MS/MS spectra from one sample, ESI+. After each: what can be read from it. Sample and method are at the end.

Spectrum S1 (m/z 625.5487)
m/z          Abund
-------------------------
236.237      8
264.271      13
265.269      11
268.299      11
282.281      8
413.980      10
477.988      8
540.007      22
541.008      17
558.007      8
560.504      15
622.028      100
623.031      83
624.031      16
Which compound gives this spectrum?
Tentative composition C37H73N2O5+. A better scan would help confirm this. Much of the strong signal is not assigned to this ion. RT 7.5 min.

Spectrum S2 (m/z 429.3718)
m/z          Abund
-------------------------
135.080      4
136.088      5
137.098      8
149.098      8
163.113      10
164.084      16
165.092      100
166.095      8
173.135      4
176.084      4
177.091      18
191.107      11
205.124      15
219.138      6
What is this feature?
C29H49O2+; most likely C29H48O2 as [M+H]+. No structure assigned. Likely class: Prenol lipids. RT 7.0 min.
Fragment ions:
m/z 219.138 C14H19O2+
m/z 205.124 C13H17O2+
m/z 191.107 C12H15O2+
m/z 177.091 C11H13O2+
m/z 165.092 C10H13O2+
m/z 164.084 C10H12O2+•
m/z 163.113 C11H15O+
Structure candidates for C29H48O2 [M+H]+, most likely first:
C=C(C)CCCC(C)CCCC(C)CCCC1(C)CCc2c(C)c(O)c(C)c(C)c2O1 (30%)
C=C(C)C(CCC(C)CCCC(C)C)CCC1(C)CCc2c(C)c(O)c(C)c(C)c2O1 (3%)
not listed (67%)

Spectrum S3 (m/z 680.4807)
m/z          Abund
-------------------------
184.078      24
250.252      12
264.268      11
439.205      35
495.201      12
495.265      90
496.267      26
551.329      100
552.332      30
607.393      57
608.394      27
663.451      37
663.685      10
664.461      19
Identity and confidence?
Tentatively Tris(2,4-di-tert-butylphenyl)phosphate, CC(C)(C)c1ccc(OP(=O)(Oc2ccc(C(C)(C)C)cc2C(C)(C)C)Oc2ccc(C(C)(C)C)cc2C(C)(C)C)c(C(C)(C)C)c1 (C42H63O4P, [M+NH4]+). Likely class: Organic phosphoric acids and derivatives. RT 7.5 min.
Fragment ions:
m/z 664.461 C42H65O4P+•
m/z 663.451 C42H64O4P+ loss of NH3
m/z 607.393 C38H56O4P+ loss of C4H11N
m/z 551.329 C34H48O4P+
m/z 495.265 C30H40O4P+
m/z 439.205 C26H32O4P+
m/z 264.268 C18H34N+
m/z 250.252 C17H32N+
Structure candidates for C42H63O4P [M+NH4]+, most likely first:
Tris(2,4-di-tert-butylphenyl)phosphate, CC(C)(C)c1ccc(OP(=O)(Oc2ccc(C(C)(C)C)cc2C(C)(C)C)Oc2ccc(C(C)(C)C)cc2C(C)(C)C)c(C(C)(C)C)c1 (54%)
not listed (46%)

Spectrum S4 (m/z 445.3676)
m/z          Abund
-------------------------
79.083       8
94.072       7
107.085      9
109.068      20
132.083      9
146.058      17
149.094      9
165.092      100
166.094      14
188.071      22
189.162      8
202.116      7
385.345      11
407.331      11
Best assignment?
Tentative composition C29H49O3+. Likely class: Prenol lipids. RT 5.7 min.
Fragment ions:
m/z 385.345 C27H45O+ loss of C2H4O2
m/z 165.092 C10H13O2+
m/z 107.085 C8H11+

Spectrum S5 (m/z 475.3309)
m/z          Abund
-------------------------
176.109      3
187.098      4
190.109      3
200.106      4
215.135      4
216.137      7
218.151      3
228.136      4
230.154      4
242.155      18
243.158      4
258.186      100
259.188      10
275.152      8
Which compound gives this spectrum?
Tentative composition C31H43N2O2+. A better scan would help confirm this. RT 6.7 min.
Fragment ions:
m/z 258.186 C17H24NO+
m/z 242.155 C16H20NO+
m/z 230.154 C15H20NO+

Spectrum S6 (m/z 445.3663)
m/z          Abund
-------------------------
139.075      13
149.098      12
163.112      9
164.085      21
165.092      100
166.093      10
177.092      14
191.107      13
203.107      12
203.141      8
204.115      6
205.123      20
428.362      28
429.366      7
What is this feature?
The ion is C29H49O3+. A better scan would help confirm this. RT 6.6 min.

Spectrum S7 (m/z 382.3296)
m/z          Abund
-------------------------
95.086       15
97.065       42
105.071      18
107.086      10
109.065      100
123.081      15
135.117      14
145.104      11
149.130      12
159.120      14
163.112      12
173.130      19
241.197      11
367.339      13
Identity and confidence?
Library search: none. Ranked ion formulas (unconfirmed): C23H44NO3+ (52% of fragment height). Fragments with one fitting formula: 135.117 C10H15+, 107.086 C8H11+, 95.086 C7H11+. RT 5.9 min.

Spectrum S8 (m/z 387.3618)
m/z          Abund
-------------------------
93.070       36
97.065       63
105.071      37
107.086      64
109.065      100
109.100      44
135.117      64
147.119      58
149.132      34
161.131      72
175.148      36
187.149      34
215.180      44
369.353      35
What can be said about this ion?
C27H47O+; most likely C27H46O as [M+H]+. No structure assigned. RT 6.7 min.
Fragment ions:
m/z 369.353 C27H45+ loss of H2O
m/z 215.180 C16H23+
m/z 187.149 C14H19+
m/z 175.148 C13H19+
m/z 149.132 C11H17+
m/z 135.117 C10H15+
m/z 109.100 C8H13+
m/z 109.065 C7H9O+
m/z 107.086 C8H11+
m/z 105.071 C8H9+
m/z 97.065 C6H9O+
m/z 93.070 C7H9+
Structure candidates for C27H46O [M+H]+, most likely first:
Allocholesterol, CC(C)CCCC(C)C1CCC2C3CCC4=CC(O)CCC4(C)C3CCC12C (19%)
C=C1CCC(O)CC1CC=C1CCCC2(C)C1CCC2C(C)CCCC(C)C (in silico) (5%)
CC(CCC(C)(C)C)C1CCC2C3CC=C4CC(O)CCC4(C)C3CCC12C (3%)
not listed (73%)

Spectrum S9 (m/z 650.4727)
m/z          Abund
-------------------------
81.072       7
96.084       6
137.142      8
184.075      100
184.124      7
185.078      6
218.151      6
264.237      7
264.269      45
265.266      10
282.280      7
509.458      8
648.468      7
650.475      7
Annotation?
Tentative composition C34H69NO8P+. Likely class: Glycerophospholipids. RT 6.9 min.
Fragment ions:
m/z 650.475 C34H69NO8P+ (precursor)
m/z 509.458 C32H61O4+
m/z 282.280 C18H36NO+
m/z 264.269 C18H34N+

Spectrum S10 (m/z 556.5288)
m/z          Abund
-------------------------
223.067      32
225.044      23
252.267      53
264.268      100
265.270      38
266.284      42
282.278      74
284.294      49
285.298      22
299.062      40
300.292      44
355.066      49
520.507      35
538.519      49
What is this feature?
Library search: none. No confident formula. Precursor loses H2O to 538.519, 2 H2O to 520.507. RT 6.1 min.

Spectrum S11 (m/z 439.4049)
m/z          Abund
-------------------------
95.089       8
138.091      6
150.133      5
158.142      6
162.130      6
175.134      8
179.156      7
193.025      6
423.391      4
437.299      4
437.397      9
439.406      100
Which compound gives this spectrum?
Tentative composition C30H51N2+. A better scan would help confirm this. RT 7.1 min.

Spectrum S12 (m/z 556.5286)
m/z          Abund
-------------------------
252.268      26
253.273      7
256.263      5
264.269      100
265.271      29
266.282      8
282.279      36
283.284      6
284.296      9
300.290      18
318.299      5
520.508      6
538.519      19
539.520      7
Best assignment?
A weak lead: Cer 34:0;O3, C34H69NO4, [M+H]+. RT 6.7 min.
Fragment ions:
m/z 538.519 C34H68NO3+ loss of H2O
m/z 520.508 C34H66NO2+ loss of 2 H2O
m/z 318.299 C18H40NO3+
m/z 300.290 C18H38NO2+
m/z 284.296 C18H38NO+
m/z 282.279 C18H36NO+
m/z 264.269 C18H34N+
m/z 256.263 C16H34NO+
m/z 252.268 C17H34N+

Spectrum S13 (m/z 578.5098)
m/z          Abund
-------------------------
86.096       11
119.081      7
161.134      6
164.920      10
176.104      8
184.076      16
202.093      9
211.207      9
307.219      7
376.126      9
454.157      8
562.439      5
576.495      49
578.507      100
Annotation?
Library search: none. No confident formula. Fragments with one fitting formula: 119.081 C4H11N2O2+, 86.096 C5H12N+. RT 6.2 min.

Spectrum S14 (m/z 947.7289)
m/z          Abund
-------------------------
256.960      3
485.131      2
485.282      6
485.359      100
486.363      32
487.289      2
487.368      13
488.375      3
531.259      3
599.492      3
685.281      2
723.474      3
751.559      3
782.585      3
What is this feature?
Tentative composition C58H100NaO8+. RT 5.9 min.
Fragment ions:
m/z 485.359 C29H50NaO4+

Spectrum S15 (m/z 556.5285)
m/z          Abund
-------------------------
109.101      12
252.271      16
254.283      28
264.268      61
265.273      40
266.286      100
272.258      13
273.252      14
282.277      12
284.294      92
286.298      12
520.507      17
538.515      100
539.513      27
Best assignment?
A weak lead: Cer 34:0;O3, C34H69NO4, [M+H]+. RT 7.1 min.
Fragment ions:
m/z 520.507 C34H66NO2+ loss of 2 H2O
m/z 284.294 C18H38NO+
m/z 272.258 C16H34NO2+
m/z 266.286 C18H36N+
m/z 264.268 C18H34N+
m/z 109.101 C8H13+

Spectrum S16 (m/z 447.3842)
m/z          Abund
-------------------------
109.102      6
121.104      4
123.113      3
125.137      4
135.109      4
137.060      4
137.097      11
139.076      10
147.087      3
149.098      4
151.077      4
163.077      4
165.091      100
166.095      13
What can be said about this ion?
Tentative composition C29H51O3+. Likely class: Prenol lipids. RT 6.8 min.
Fragment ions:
m/z 165.091 C10H13O2+
m/z 139.076 C8H11O2+
m/z 137.097 C9H13O+
m/z 137.060 C8H9O2+
m/z 109.102 C8H13+
Structure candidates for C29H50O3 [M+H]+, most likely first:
13-hydroxy-alpha-tocopherol, Cc1c(C)c2c(c(C)c1O)CCC(C)(CCCC(C)CCCC(C)CCCC(C)CO)O2 (8%)
Cc1c(C)c2c(c(C)c1O)CCC(C)(CCCC(C)CC(O)CC(C)CCCC(C)C)O2 (5%)
Cc1c(C)c2c(c(C)c1O)CCC(C)(CCCCCCCCCCCCCCCCO)O2 (4%)
not listed (83%)

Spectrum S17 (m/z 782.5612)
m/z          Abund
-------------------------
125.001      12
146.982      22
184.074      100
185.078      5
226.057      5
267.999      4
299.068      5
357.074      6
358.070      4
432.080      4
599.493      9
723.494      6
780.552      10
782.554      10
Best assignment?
Tentative composition C42H82NNaO8P+. A better scan would help confirm this. RT 7.5 min.
Fragment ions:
m/z 723.494 C39H73NaO8P+ loss of C3H9N
m/z 146.982 C2H5NaO4P+

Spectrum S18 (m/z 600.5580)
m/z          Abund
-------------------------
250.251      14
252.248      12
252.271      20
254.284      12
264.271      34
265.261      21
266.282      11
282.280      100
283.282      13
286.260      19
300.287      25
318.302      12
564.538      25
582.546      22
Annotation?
Tentative composition C36H74NO5+. Likely class: Sphingolipids. RT 7.2 min.
Fragment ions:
m/z 582.546 C36H72NO4+ loss of H2O
m/z 564.538 C36H70NO3+ loss of 2 H2O
m/z 318.302 C18H40NO3+
m/z 282.280 C18H36NO+
m/z 264.271 C18H34N+
m/z 254.284 C17H36N+
m/z 252.271 C17H34N+

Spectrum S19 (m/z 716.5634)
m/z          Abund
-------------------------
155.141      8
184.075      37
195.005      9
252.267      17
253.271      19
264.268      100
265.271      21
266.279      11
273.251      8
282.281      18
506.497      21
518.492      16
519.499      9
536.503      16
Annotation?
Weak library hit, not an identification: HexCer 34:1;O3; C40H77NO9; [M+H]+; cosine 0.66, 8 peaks. No confident formula. Precursor loses C6H12O6 to 536.503. RT 7.4 min.

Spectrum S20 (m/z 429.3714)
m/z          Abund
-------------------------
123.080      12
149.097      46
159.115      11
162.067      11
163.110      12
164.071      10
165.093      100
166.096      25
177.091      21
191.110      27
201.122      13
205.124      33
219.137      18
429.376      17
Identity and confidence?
The ion is C29H49O2+. Much of the strong signal is not assigned to this ion. RT 6.3 min.

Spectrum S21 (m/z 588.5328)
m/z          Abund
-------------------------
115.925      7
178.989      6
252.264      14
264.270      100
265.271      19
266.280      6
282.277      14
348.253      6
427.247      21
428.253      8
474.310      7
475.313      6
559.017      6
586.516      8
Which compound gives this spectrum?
Probably Cer 38:4;O2, C38H69NO3, as [M+H]+. RT 7.4 min.
Fragment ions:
m/z 348.253 C21H34NO3+
m/z 264.270 C18H34N+

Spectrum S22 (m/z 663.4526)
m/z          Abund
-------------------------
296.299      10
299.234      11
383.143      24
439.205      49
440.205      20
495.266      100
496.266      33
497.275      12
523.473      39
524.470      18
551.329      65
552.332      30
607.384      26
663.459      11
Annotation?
C42H64O4P+; most likely C42H63O4P as [M+H]+. No structure assigned. A better scan would help confirm this. RT 7.4 min.
Fragment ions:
m/z 663.459 C42H64O4P+ (precursor)
m/z 551.329 C34H48O4P+
m/z 495.266 C30H40O4P+
m/z 439.205 C26H32O4P+
m/z 383.143 C22H24O4P+
Structure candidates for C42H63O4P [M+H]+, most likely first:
Tris(2,4-di-tert-butylphenyl)phosphate, CC(C)(C)c1ccc(OP(=O)(Oc2ccc(C(C)(C)C)cc2C(C)(C)C)Oc2ccc(C(C)(C)C)cc2C(C)(C)C)c(C(C)(C)C)c1 (19%)
tris(2,6-ditert-butylphenyl) phosphate, CC(C)(C)c1cccc(C(C)(C)C)c1OP(=O)(Oc1c(C(C)(C)C)cccc1C(C)(C)C)Oc1c(C(C)(C)C)cccc1C(C)(C)C (4%)
tris(2,5-ditert-butylphenyl) phosphate, CC(C)(C)c1ccc(C(C)(C)C)c(OP(=O)(Oc2cc(C(C)(C)C)ccc2C(C)(C)C)Oc2cc(C(C)(C)C)ccc2C(C)(C)C)c1 (4%)
not listed (73%)

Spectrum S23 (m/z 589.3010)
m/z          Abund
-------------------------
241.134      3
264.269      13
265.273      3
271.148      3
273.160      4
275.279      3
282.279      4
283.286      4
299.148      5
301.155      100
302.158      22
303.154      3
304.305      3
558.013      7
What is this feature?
Tentative composition C33H41N4O6+. RT 6.8 min.
Fragment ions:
m/z 301.155 C17H21N2O3+
Structure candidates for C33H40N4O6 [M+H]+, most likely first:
CCC1=C(C)C(=Cc2[nH]c(Cc3[nH]c(C=C4NC(=O)C(C)=C4CC)c(C)c3CCC(=O)O)c(CCC(=O)O)c2C)NC1=O (30%)
CC=c1c(C)c(O)[nH]c1=Cc1[nH]c(Cc2[nH]c(C=c3[nH]c(O)c(C)c3=CC)c(CCC(=O)O)c2C)c(C)c1CCC(=O)O (7%)
CCC1=C(C)C(=O)N=C1Cc1[nH]c(Cc2[nH]c(CC3=NC(=O)C(C)=C3CC)c(C)c2CCC(=O)O)c(CCC(=O)O)c1C (5%)
CCC1=C(C)C(=Cc2[nH]c(Cc3[nH]c(C=C4NC(=O)C(CC)=C4C)c(C)c3CCC(=O)O)c(CCC(=O)O)c2C)NC1=O (5%)
not listed (53%)

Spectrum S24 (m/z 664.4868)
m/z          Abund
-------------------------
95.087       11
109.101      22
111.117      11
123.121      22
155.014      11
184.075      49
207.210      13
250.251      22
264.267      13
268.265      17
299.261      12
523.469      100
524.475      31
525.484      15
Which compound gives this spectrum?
Tentative composition C35H71NO8P+. Likely class: Glycerophospholipids. RT 6.5 min.
Fragment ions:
m/z 299.261 C21H33N+•
m/z 268.265 C17H34NO+
m/z 207.210 C15H27+
m/z 184.075 C12H10NO+
m/z 111.117 C8H15+
m/z 109.101 C8H13+
m/z 95.087 C7H11+

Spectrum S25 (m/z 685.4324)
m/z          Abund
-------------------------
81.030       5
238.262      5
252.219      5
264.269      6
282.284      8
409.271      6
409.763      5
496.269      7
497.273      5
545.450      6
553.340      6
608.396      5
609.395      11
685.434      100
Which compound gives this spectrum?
Tentative composition C42H63NaO4P+. Another ion of the same compound would help confirm this. RT 7.5 min.

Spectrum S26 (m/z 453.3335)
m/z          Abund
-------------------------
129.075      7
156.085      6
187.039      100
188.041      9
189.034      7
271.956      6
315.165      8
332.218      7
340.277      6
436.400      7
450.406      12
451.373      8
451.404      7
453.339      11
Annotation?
Tentative composition C28H46NaO3+. Another ion of the same compound would help confirm this. RT 7.7 min.

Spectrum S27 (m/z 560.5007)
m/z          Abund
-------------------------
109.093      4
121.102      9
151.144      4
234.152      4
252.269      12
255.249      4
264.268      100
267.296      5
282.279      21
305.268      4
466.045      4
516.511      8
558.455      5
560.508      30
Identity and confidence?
A weak lead: Cer 36:4;O2, C36H65NO3, [M+H]+. A better scan would help confirm this. RT 7.6 min.
Fragment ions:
m/z 560.508 C36H66NO3+ (precursor)
m/z 516.511 C35H66NO+ loss of CO2
m/z 282.279 C18H36NO+
m/z 264.268 C18H34N+
m/z 252.269 C17H34N+
m/z 121.102 C9H13+

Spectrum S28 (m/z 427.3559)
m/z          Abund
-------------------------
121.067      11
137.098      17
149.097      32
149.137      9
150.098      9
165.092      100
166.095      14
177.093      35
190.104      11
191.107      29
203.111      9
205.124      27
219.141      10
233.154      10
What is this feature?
The ion is C29H47O2+. A better scan would help confirm this. RT 5.9 min.
Fragment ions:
m/z 233.154 C15H21O2+
m/z 205.124 C13H17O2+
m/z 191.107 C12H15O2+
m/z 165.092 C10H13O2+
m/z 149.097 C10H13O+
Structure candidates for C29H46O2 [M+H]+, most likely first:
CC(C)=CCCC(C)=CCCC(C)CCCC1(C)CCc2c(C)c(O)c(C)c(C)c2O1 (12%)
C=CC(C(C)CCC=C(C)CCCC(C)C)C1(C)CCc2c(C)c(O)c(C)c(C)c2O1 (3%)
not listed (85%)

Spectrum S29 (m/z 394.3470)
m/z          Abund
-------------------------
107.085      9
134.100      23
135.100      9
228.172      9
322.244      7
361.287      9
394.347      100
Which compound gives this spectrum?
The ion is C28H44N+. A better scan would help confirm this. RT 7.5 min.

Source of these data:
Source: Mus musculus
Instrument: impact
Sample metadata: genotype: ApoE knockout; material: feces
Project: ApoE-Knockout Mice Hypoxia Antibiotics
